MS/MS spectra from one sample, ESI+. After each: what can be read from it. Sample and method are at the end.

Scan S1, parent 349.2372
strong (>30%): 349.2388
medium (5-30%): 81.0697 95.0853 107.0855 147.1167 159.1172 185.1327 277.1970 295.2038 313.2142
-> [M+H]+ of C21H32O4; best candidate, uncertain: Alfadolone, CC12CC(=O)C3C(CCC4CC(O)CCC43C)C1CCC2C(=O)CO. Class: Steroids and steroid derivatives. Estimated probability 0.53. Eluted at 178 s.
Chance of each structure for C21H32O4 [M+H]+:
0.53 Alfadolone, CC12CC(=O)C3C(CCC4CC(O)CCC43C)C1CCC2C(=O)CO
0.08 CC(=O)C1(O)CCC2C3CCC4CC(O)CCC4(C)C3C(=O)CC21C
0.39 something else
Peak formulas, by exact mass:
m/z 81.0697 C6H9+
m/z 95.0853 C7H11+
m/z 107.0855 C8H11+
m/z 147.1167 C11H15+
m/z 159.1172 C12H15+ (C9H18O4 lost)
m/z 185.1327 C14H17+ (C7H16O4 lost)
m/z 349.2388 C21H33O4+ (precursor)

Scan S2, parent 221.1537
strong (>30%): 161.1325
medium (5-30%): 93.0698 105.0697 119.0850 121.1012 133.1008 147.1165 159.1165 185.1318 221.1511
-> Likely formula C14H20O2 ([M+H]+, ion C14H21O2+). Estimated probability 0.81. Eluted at 178 s.
Peak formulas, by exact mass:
m/z 93.0698 C7H9+ (C7H12O2 lost)
m/z 105.0697 C8H9+ (C6H12O2 lost)
m/z 119.0850 C9H11+ (C5H10O2 lost)
m/z 121.1012 C9H13+ (C5H8O2 lost)
m/z 133.1008 C10H13+ (C4H8O2 lost)
m/z 147.1165 C11H15+ (C3H6O2 lost)
m/z 159.1165 C12H15+ (C2H6O2 lost)
m/z 161.1325 C12H17+ (C2H4O2 lost)
m/z 185.1318 C14H17+ (2 H2O lost)
m/z 221.1511 C14H21O2+ (precursor)

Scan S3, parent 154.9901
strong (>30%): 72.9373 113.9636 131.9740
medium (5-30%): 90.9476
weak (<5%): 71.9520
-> Likely inorganic or metal-containing ion. Estimated probability 0.80. Eluted at 179 s.

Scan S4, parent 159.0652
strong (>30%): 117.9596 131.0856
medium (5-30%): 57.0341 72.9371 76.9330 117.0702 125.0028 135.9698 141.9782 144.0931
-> Ion formula probably C7H11O4+. A better scan would help confirm this. Eluted at 181 s.

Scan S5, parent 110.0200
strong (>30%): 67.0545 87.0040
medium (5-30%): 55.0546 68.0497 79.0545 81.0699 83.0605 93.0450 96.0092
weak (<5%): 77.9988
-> Reads as magnesium adduct ion (MgC2H4N3O+). A better scan would help confirm this. Estimated probability 0.90. Eluted at 184 s.

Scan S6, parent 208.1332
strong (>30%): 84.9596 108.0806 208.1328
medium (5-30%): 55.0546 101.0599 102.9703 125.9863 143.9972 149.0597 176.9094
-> Composition C12H18NO2+; not identified further. A better scan would help confirm this. Eluted at 186 s.

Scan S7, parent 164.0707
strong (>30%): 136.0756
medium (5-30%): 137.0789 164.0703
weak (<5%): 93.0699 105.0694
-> Ion formula probably C9H10NO2+. A better scan would help confirm this. Estimated probability 0.79. Eluted at 187 s.
Chance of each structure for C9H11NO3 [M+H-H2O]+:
0.22 Tyrosine, NC(Cc1ccc(O)cc1)C(=O)O
0.78 something else
Peak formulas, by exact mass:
m/z 136.0756 C8H10NO+ (CO lost)
m/z 164.0703 C9H10NO2+ (precursor)

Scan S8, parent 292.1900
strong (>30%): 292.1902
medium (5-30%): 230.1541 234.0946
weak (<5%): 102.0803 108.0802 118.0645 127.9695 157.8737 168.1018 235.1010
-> Likely formula C17H25NO3 ([M+H]+, ion C17H26NO3+). A better scan would help confirm this. Estimated probability 0.86. Eluted at 194 s.
Peak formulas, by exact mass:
m/z 108.0802 C7H10N+ (C10H16O3 lost)
m/z 118.0645 C8H8N+ (C9H18O3 lost)
m/z 168.1018 C9H14NO2+ (C8H12O lost)
m/z 230.1541 C15H20NO+ (C2H6O2 lost)
m/z 292.1902 C17H26NO3+ (precursor)

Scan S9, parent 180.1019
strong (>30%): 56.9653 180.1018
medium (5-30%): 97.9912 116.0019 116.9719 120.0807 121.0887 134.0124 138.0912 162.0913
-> Composition C10H14NO2+; not identified further. Eluted at 195 s.

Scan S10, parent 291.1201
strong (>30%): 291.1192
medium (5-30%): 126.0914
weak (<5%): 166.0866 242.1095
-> Ion formula probably C14H20NaO5+. A better scan would help confirm this. Eluted at 195 s.

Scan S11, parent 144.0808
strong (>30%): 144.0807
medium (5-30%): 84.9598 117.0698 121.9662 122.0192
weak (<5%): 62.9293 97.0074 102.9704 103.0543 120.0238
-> Composition C10H10N+; not identified further. Possibly formed in the source. Eluted at 196 s.

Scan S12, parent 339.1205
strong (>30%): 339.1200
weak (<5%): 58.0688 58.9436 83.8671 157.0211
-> Ion formula probably C18H20NaO5+. Another ion of the same compound would help confirm this. Eluted at 197 s.

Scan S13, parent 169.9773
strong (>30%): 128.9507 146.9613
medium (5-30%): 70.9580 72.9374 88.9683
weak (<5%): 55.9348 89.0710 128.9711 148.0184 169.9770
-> Likely inorganic or metal-containing ion. Estimated probability 0.80. Eluted at 199 s.

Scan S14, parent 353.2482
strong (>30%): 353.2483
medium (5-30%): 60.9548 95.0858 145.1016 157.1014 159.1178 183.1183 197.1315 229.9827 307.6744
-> Ion formula probably C24H33O2+. A better scan would help confirm this. Estimated probability 0.78. Eluted at 199 s.
Peak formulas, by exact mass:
m/z 95.0858 C7H11+
m/z 145.1016 C11H13+
m/z 157.1014 C12H13+ (C12H20O2 lost)
m/z 197.1315 C15H17+ (C9H16O2 lost)
m/z 353.2483 C24H33O2+ (precursor)

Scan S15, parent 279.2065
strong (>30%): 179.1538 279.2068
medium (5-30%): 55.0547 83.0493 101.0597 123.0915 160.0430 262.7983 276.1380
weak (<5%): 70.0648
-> Ion formula probably C16H27N2O2+. Estimated probability 0.87. Eluted at 200 s.
Peak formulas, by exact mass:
m/z 55.0547 C4H7+
m/z 70.0648 C4H8N+
m/z 83.0493 C5H7O+ (C11H20N2O lost)
m/z 101.0597 C5H9O2+ (C11H18N2 lost)
m/z 123.0915 C7H11N2+ (C9H16O2 lost)
m/z 179.1538 C11H19N2+ (C5H8O2 lost)
m/z 279.2068 C16H27N2O2+ (precursor)

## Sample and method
Source: Rattus
Acquired on: Q Exactive
Preparation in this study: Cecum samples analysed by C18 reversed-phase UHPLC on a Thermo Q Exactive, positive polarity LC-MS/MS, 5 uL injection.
Material: cecum
Method: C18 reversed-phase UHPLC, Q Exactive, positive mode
Dataset: SEED - Rat Cecum
Repository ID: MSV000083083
